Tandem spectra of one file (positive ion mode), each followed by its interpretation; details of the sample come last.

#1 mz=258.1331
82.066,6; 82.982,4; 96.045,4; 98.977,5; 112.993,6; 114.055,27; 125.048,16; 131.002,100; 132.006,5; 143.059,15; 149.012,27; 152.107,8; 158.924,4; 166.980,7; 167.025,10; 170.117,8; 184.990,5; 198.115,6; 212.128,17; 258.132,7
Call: Mass differences fit CH2O2 to 212.128. Fragments with one fitting formula: 170.117 C9H16NO2+, 152.107 C9H14NO+, 114.055 C5H8NO2+. No confident formula. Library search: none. RT = 234 s

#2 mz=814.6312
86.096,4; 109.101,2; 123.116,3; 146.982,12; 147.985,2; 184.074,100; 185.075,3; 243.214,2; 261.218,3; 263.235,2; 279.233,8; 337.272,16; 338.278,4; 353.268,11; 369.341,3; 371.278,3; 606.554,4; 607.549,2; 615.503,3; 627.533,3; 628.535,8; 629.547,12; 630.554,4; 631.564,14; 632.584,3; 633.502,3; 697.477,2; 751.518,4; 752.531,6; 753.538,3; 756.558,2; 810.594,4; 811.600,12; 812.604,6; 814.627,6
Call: Likely formula C46H88NO8P ([M+H]+, ion C46H89NO8P+). Class: Glycerophospholipids. A better scan would help confirm this. RT = 555 s.
Fragment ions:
- 184.074 C5H15NO4P+
- 279.233 C18H31O2+
- 353.268 C21H37O4+
- 814.627 C46H89NO8P+ (precursor)

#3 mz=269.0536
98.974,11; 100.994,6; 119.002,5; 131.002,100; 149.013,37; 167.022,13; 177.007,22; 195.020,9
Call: Likely metal adduct ion. RT = 178 s

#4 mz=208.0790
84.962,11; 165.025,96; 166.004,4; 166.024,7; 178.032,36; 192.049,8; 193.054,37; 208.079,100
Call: Ion formula probably C11H14NOS+. The call may need more than this one scan. RT = 344 s.
Fragment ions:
- 165.025 C8H7NOS+•
- 178.032 C9H8NOS+
- 208.079 C11H14NOS+ (precursor)

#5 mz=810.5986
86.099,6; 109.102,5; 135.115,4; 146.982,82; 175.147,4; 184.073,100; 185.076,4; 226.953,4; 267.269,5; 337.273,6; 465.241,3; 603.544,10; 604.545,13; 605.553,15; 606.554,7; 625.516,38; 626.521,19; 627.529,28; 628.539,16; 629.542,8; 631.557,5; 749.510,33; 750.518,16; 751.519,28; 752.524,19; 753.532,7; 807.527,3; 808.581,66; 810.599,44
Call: Likely formula C46H84NO8P ([M+H]+, ion C46H85NO8P+). Class: Glycerophospholipids. RT = 531 s.
Fragment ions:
- 109.102 C8H13+
- 175.147 C13H19+
- 184.073 C5H15NO4P+
- 267.269 C18H35O+
- 337.273 C21H37O3+
- 604.545 C35H75NO4P+
- 605.553 C39H73O4+
- 625.516 C34H74O7P+
- 750.518 C43H75O8P+•
- 752.524 C42H75NO8P+
- 810.599 C46H85NO8P+ (precursor)

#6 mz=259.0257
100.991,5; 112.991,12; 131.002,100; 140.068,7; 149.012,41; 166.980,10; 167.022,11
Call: Likely metal adduct ion. RT = 123 s

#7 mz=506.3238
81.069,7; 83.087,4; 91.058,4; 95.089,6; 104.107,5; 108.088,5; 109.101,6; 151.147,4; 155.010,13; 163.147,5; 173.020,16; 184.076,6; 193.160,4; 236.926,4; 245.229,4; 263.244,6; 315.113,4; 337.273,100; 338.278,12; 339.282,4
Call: The ion is C25H49NO7P+. Class: Glycerophospholipids. A better scan would help confirm this. RT = 417 s.
Fragment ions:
- 81.069 C6H9+
- 104.107 C5H14NO+
- 109.101 C8H13+
- 155.010 C3H8O5P+
- 184.076 C12H10NO+
- 337.273 C21H37O3+

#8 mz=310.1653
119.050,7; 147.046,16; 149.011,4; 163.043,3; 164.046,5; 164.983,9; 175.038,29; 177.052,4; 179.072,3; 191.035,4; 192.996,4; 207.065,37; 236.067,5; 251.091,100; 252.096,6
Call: Ion formula probably C16H24NO5+. The call may need more than this one scan. RT = 202 s.
Fragment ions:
- 119.050 C8H7O+
- 207.065 C11H11O4+
- 251.091 C13H15O5+

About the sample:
Source given for the study: food metagenome
MS platform: maXis
Preparation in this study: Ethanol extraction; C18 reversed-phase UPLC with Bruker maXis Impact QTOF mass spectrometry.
Method: C18 RP-UPLC, Bruker maXis Impact QTOF
Extract: ethanol
Material: food
Study: ONR - Human Diet - QTOF
